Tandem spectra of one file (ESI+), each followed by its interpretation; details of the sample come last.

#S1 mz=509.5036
strong (>30%): 254.249 [C16H32NO+] 282.280 [C18H36NO+] 509.505 [C32H65N2O2+ (precursor)]
medium (5-30%): 226.217 [C14H28NO+] 253.264 [C16H33N2+] 255.252 271.274 [C16H35N2O+] 272.282 281.298 283.282 299.308 310.309 [C20H40NO+]
weak (<5%): 84.043 123.114 181.953 190.900 227.222 243.243 [C14H31N2O+] 254.215 273.290 274.249 283.996 300.305 309.330 310.268 311.306 [C19H39N2O+] 341.073 449.229 467.375 475.830 506.325 506.950 507.344 507.407 507.470 507.750
[M+H]+ of C32H64N2O2; probably N-[2-(tetradecanoylamino)ethyl]hexadecanamide, CCCCCCCCCCCCCCCC(=O)NCCNC(=O)CCCCCCCCCCCCC or a near isomer. RT = 9.7 min.
Ranked candidates for C32H64N2O2 [M+H]+: 0.75 N-[2-(tetradecanoylamino)ethyl]hexadecanamide, CCCCCCCCCCCCCCCC(=O)NCCNC(=O)CCCCCCCCCCCCC; 0.25 none of these

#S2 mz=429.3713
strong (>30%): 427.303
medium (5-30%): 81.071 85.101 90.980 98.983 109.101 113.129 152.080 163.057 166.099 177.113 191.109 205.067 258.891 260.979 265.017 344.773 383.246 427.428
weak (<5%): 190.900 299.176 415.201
Composition C29H49O2+; not identified further. A better scan would help confirm this. RT = 9.7 min

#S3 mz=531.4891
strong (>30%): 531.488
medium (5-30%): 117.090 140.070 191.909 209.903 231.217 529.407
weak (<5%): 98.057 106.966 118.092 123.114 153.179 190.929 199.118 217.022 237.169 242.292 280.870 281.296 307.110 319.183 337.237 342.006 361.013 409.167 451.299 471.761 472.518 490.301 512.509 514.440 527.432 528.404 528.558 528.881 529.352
Composition C32H64N2NaO2+; not identified further. Another ion of the same compound would help confirm this. RT = 9.7 min

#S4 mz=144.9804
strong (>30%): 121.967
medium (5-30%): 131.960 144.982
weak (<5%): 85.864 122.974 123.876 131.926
Reads as inorganic or metal-containing ion. RT = 9.8 min

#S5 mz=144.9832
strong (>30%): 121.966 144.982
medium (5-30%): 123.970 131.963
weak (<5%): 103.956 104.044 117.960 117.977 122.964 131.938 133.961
Tentative composition C5H2N2NaS+. A better scan would help confirm this. Some main peaks are unassigned, so the spectrum may be mixed. RT = 9.9 min

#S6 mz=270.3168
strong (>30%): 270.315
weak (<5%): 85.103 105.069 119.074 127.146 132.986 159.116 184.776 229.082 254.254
Tentative composition C18H40N+. A better scan would help confirm this. RT = 9.9 min

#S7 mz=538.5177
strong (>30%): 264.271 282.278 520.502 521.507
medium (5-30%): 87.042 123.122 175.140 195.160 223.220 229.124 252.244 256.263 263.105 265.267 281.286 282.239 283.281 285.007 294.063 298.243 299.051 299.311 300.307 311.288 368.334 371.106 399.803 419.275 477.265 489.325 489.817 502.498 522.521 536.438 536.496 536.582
Likely the lipid Cer 34:1;O2 (C34H67NO3, [M+H]+). RT = 9.9 min

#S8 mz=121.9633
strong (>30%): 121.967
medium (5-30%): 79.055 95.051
Reads as inorganic or metal-containing ion. A better scan would help confirm this. RT = 9.9 min

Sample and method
Organism or sample type: Homo sapiens
Mass spectrometer: maXis
Preparation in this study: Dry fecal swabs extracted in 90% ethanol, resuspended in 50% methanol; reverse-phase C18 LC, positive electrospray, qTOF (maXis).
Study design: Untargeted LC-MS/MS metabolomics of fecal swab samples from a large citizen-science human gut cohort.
Material: feces
Extract: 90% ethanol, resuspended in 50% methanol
Clinical group: healthy
Dataset: AmericanGut3K dataset
